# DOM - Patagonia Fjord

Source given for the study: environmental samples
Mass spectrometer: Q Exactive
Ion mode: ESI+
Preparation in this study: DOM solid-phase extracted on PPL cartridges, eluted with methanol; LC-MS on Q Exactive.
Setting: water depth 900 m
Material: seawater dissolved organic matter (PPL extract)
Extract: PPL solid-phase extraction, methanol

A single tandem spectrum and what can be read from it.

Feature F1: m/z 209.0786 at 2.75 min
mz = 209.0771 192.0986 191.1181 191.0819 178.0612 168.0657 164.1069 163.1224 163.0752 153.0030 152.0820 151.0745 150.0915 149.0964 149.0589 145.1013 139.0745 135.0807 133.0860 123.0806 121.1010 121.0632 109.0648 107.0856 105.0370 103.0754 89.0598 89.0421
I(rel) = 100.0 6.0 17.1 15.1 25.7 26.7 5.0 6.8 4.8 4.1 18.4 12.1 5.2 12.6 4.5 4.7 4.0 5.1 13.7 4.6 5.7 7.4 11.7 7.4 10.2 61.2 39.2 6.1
assignment = [precursor] - - - - - - - - - - [C9H11O2+ (loss of H3NaO2)] - - [C9H9O2+ (loss of H5NaO2)] - [C8H11O2+ (loss of CH3NaO2)] [C9H11O+ (loss of H3NaO3)] [C6H13O3+ (loss of C3HNaO)] - - [C6H10NaO+ (loss of C3H4O3)] [C7H9O+] [C8H11+] - [C5H11O2+] [C4H9O2+] -
Which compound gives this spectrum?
Ion C9H14NaO4+, likely [M+Na]+ of C9H14O4; structure open. This ion alone may not settle the call. Confidence 0.83.
